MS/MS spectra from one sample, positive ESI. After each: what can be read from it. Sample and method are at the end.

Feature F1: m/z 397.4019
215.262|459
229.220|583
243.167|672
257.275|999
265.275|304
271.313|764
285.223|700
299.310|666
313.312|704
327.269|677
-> Tentative composition C26H53O2+. Much of the strong signal is not assigned to this ion. Retention 3661 s.

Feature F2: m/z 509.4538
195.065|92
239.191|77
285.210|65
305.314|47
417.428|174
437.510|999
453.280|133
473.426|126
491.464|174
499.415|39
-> Tentative composition C32H61O4+. This scan alone may not settle the call. Much of the strong signal is not assigned to this ion. Retention 3725 s.

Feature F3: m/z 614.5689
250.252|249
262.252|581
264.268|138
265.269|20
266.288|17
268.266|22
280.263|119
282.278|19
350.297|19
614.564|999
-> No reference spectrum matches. Ranked ion formulas (unconfirmed): C37H76NO5+ 0.86. Under C37H76NO5+: fragments: 280.263 C18H34NO+, 264.268 C18H34N+, 262.252 C18H32N+, 250.252 C17H32N+. Retention 3646 s.

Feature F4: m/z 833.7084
125.000|36
184.073|999 (C5H15NO4P+)
185.076|104
-> Likely formula C47H97N2O7P ([M+H]+, ion C47H98N2O7P+). (p = 0.89). Retention 3680 s.

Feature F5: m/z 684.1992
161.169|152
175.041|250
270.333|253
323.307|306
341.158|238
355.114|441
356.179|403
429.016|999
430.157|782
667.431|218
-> Likely siloxane background ion. This scan alone may not settle the call. (p = 0.93). Retention 3667 s.

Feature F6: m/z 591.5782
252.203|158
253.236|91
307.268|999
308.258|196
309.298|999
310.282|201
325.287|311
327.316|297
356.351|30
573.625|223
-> Composition C38H75N2O2+; not identified further. This scan alone may not settle the call. Much of the strong signal is not assigned to this ion. Retention 3636 s.

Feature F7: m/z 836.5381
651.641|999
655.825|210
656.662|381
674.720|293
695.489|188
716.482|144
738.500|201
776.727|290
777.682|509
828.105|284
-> Composition C46H79NO10P+; not identified further. This scan alone may not settle the call. Much of the strong signal is not assigned to this ion. Retention 3627 s.

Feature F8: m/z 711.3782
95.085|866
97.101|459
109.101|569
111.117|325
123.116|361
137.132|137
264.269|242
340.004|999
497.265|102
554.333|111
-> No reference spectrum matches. No formula scored well. Low-mass fragments fit 137.132 C10H17+, 123.116 C9H15+, 111.117 C8H15+, 109.101 C8H13+, 97.101 C7H13+, 95.085 C7H11+. Retention 3639 s.

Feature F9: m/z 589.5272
95.085|57 (C7H11+)
97.101|22
109.101|43 (C8H13+)
123.116|32
263.237|53 (C18H31O+)
266.283|999 (C18H36N+)
267.287|217
340.356|89 (C22H46NO+)
-> Tentative composition C37H69N2O3+. Another ion of the same compound would help confirm this. (p = 0.72). Retention 3717 s.

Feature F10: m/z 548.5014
107.049|999 (C7H7O+)
149.059|614 (C9H9O2+)
163.111|110 (C11H15O+)
167.070|65 (C9H11O3+)
205.122|25
252.268|27
264.268|241 (C18H34N+)
282.277|31
349.659|21
491.497|20
-> Tentative composition C35H66NO3+. (p = 0.76). Retention 3713 s.

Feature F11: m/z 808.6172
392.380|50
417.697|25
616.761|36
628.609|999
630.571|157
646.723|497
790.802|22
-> Tentative composition C47H87NO7P+. This scan alone may not settle the call. Retention 3695 s.

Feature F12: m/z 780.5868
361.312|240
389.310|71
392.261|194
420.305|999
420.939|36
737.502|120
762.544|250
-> Tentative composition C45H83NO7P+. This scan alone may not settle the call. Retention 3642 s.

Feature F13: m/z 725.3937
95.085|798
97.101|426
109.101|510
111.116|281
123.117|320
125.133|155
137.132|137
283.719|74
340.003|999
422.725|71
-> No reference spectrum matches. No formula scored well. Low-mass fragments fit 137.132 C10H17+, 125.133 C9H17+, 123.117 C9H15+, 111.116 C8H15+, 109.101 C8H13+, 97.101 C7H13+, 95.085 C7H11+. Retention 3736 s.

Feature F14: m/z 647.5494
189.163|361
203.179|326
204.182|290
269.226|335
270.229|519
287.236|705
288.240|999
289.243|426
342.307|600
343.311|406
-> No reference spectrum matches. No formula scored well. Retention 3695 s.

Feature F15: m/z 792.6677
262.215|363 (C17H28NO+)
264.225|55
368.353|21
600.749|41
612.641|999 (C43H82N+)
614.651|94
630.643|380
-> A weak lead: HexCer 42:2;O2, C48H91NO8, [M+H-H2O]+. This scan alone may not settle the call. (p = 0.57). Retention 3702 s.

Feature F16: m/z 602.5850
250.252|122 (C17H32N+)
262.252|999 (C18H32N+)
264.268|38
280.263|162 (C18H34NO+)
340.357|22
-> A weak lead: Cer 40:2;O2, C40H77NO3, [M+H-H2O]+. (p = 0.67). Retention 3730 s.

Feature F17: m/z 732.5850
184.073|999 (C5H15NO4P+)
185.077|49
339.289|250 (C21H39O3+)
340.292|420
341.295|232
368.323|61
369.326|48
392.292|41 (C20H43NO4P+)
393.295|81
591.570|514 (C39H75O3+)
-> Tentative composition C41H83NO7P+. Class: Glycerophospholipids. (p = 0.81). Retention 3646 s.

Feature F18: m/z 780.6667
264.217|480 (C13H30NO4+)
354.350|34
588.619|36
600.622|999
602.634|130
618.586|409
737.570|113
-> Likely formula C47H91NO8 ([M+H-H2O]+, ion C47H90NO7+). This scan alone may not settle the call. (p = 0.90). Retention 3733 s.

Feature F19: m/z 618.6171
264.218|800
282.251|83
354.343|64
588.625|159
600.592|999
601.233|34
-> Tentative composition C41H80NO2+. This scan alone may not settle the call. Much of the strong signal is not assigned to this ion. Retention 3738 s.

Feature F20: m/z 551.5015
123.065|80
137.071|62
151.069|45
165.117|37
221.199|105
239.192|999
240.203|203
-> Composition C35H67O4+; not identified further. This scan alone may not settle the call. Retention 3646 s.

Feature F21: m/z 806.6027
183.999|93
294.354|22
361.405|39
392.294|999 (C27H38NO+)
415.304|446
446.347|93
628.688|21
665.543|64
763.666|42
788.613|252
-> Tentative composition C47H85NO7P+. This scan alone may not settle the call. (p = 0.70). Retention 3633 s.

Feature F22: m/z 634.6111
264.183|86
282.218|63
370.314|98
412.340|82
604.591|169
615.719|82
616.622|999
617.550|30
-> Composition C41H80NO3+; not identified further. This scan alone may not settle the call. Retention 3715 s.

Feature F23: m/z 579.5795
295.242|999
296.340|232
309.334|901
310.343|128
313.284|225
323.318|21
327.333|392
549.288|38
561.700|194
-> Composition C37H75N2O2+; not identified further. This scan alone may not settle the call. Much of the strong signal is not assigned to this ion. Retention 3658 s.

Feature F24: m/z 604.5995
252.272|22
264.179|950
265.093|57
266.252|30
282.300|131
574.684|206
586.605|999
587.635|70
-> Composition C40H78NO2+; not identified further. This scan alone may not settle the call. Much of the strong signal is not assigned to this ion. Retention 3664 s.

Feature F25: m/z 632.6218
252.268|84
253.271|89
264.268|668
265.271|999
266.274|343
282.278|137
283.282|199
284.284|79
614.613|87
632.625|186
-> Tentative composition C42H80NO2+. What was isolated is the M+2 isotope of that ion. Retention 3671 s.

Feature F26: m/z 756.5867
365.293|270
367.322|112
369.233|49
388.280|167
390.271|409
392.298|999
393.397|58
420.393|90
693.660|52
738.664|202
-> Tentative composition C43H83NO7P+. Retention 3654 s.

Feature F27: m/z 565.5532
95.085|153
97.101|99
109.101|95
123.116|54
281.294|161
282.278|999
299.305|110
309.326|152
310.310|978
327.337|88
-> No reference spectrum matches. No formula scored well. Low-mass fragments fit 123.116 C9H15+, 109.101 C8H13+, 97.101 C7H13+, 95.085 C7H11+. Retention 3682 s.

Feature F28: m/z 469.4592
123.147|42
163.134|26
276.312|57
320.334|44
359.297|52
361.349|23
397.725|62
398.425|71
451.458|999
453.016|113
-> Tentative composition C30H61O3+. This scan alone may not settle the call. Retention 3661 s.

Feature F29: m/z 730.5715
339.323|193
364.284|154 (C22H38NO3+)
367.355|47 (C24H47O2+)
390.295|42
392.248|999
712.717|166
-> Tentative composition C41H81NO7P+. (p = 0.62). Retention 3638 s.

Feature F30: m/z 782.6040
146.981|71
184.073|999 (C5H15NO4P+)
252.268|65 (C17H34N+)
264.268|453 (C18H34N+)
391.320|304 (C25H43O3+)
392.292|55 (C20H43NO4P+)
599.500|67 (C39H67O4+)
602.586|127 (C40H76NO2+)
604.600|40 (C40H78NO2+)
723.492|33
-> Tentative composition C45H85NO7P+. (p = 0.77). Retention 3682 s.

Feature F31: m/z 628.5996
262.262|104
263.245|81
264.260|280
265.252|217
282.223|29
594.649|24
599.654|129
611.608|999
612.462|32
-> Composition C42H78NO2+; not identified further. This scan alone may not settle the call. Much of the strong signal is not assigned to this ion. Retention 3721 s.

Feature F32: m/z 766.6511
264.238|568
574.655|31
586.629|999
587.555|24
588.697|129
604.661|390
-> Tentative composition C46H88NO7+. This scan alone may not settle the call. Retention 3659 s.

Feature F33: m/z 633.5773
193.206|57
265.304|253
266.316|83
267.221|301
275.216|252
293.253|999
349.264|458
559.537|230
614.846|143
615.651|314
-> Tentative composition C41H77O4+. This scan alone may not settle the call. Retention 3651 s.

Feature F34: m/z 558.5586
264.288|274
284.277|37
292.262|999 (C19H34NO+)
293.203|52
308.313|29
-> Likely the lipid Cer 38:1;O2 (C38H75NO3, [M+H-2H2O]+). This scan alone may not settle the call. (p = 0.74). Retention 3685 s.

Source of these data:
Source: Mus musculus
Acquired on: LTQ Orbitrap Velos
Sample: method: LC-MS/MS lipidomics, positive mode, C18 150 mm; treatment: West Nile virus E218A mutant; strain: C57BL/6J; material: brain cortex; time: 6 days; extract: MPLEx chloroform/methanol, lipid phase
Data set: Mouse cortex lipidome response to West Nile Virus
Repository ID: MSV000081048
